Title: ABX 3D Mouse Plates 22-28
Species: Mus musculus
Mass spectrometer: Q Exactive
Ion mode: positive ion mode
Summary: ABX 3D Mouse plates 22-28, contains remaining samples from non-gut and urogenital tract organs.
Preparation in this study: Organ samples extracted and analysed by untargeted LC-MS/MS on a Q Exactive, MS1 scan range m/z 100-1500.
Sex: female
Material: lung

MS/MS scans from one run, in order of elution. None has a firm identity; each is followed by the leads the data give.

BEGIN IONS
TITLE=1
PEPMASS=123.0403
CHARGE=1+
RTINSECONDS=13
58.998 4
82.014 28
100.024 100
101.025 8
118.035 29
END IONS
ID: Reads as magnesium adduct ion (MgC4H7N2O+).

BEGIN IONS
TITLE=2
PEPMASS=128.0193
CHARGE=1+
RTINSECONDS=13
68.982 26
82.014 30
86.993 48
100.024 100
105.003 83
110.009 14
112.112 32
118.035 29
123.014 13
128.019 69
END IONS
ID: Reads as magnesium adduct ion (MgC3H6NO3+).

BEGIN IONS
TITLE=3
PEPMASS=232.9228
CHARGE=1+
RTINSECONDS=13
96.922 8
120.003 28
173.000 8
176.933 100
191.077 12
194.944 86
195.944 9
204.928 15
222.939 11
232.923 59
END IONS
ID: Reads as inorganic or metal-containing ion.

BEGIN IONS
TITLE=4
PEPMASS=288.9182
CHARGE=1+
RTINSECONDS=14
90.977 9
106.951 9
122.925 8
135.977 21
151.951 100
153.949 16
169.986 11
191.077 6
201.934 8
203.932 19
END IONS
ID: Reads as inorganic or metal-containing ion.

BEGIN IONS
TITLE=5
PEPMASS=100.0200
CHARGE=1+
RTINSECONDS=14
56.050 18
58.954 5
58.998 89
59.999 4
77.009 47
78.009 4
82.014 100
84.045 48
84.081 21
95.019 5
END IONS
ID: No formula scored well. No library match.

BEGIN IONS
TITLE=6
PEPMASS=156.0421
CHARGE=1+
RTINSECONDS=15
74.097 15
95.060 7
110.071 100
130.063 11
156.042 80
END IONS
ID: Reads as inorganic or metal-containing ion. This scan alone may not settle the call.

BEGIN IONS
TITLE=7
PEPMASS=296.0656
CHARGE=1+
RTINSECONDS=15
86.097 15 C5H12N+
104.107 100 C5H14NO+ choline
236.993 26 C5H11KO6P+ (*CCOP(=O)([O-])OCC(O)CO)
296.066 24 C8H20KNO6P+ precursor
END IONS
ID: Likely Glycero-3-phosphocholine, C[N+](C)(C)CCOP(=O)([O-])OCC(O)CO (C8H20NO6P, [M+K]+). Class: Glycerophospholipids.
Candidates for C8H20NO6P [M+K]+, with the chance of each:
- Glycero-3-phosphocholine, C[N+](C)(C)CCOP(=O)([O-])OCC(O)CO 87%
- other 13%

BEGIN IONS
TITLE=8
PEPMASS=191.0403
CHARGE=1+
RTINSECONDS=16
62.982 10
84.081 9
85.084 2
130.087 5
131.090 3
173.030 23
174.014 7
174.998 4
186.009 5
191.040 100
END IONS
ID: Tentative composition C4H7N4O5+. May be an in-source fragment.

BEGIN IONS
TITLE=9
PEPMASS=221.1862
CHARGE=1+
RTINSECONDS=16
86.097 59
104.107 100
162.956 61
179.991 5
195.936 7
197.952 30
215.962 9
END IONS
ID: Small ions: 104.107 C5H14NO+, 86.097 C5H12N+. No formula scored well. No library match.

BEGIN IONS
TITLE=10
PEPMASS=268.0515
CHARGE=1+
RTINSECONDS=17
136.062 100
164.989 74 C5H6KN2S+
176.993 17 C5H4KN3O2+•
180.983 60 C5H6KN2OS+ (C4H9NO lost)
194.015 13 C6H9KN3S+ (C3H6O2 lost)
195.004 6
208.031 15 C7H11KN3S+ (C2H4O2 lost)
222.003 7
224.062 11 C8H15KN3S+ (CO2 lost)
268.052 53 C9H15KN3O2S+ precursor
END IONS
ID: The ion is C9H15KN3O2S+. Class: Carboxylic acids and derivatives. This ion alone may not settle the call.

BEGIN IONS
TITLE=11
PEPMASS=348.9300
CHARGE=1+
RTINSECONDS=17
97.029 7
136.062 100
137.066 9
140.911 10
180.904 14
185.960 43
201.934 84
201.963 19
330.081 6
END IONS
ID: Reads as inorganic or metal-containing ion.

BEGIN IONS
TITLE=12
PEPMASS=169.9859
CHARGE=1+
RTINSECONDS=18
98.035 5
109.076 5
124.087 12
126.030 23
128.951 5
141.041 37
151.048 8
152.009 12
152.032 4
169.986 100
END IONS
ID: Reads as inorganic or metal-containing ion. This scan alone may not settle the call.

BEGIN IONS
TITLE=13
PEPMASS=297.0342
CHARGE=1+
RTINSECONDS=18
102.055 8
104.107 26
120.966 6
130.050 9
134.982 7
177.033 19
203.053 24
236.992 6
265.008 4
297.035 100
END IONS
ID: Neutral losses: CH4O to 265.008, C6H10O5 to 134.982. Small ions: 130.050 C5H8NO3+, 102.055 C4H8NO2+. No formula scored well. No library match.

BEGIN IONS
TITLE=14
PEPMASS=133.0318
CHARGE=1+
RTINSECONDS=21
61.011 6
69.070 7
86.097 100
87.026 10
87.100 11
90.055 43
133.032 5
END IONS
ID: Neutral losses: CH2O2 to 87.026. Small ions: 69.070 C5H9+. No formula scored well. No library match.

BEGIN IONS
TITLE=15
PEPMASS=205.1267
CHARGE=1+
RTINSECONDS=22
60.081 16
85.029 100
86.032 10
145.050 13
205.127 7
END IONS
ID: The ion is C9H18NO4+. Class: Carboxylic acids and derivatives. The selected precursor is its M+1 isotope peak.
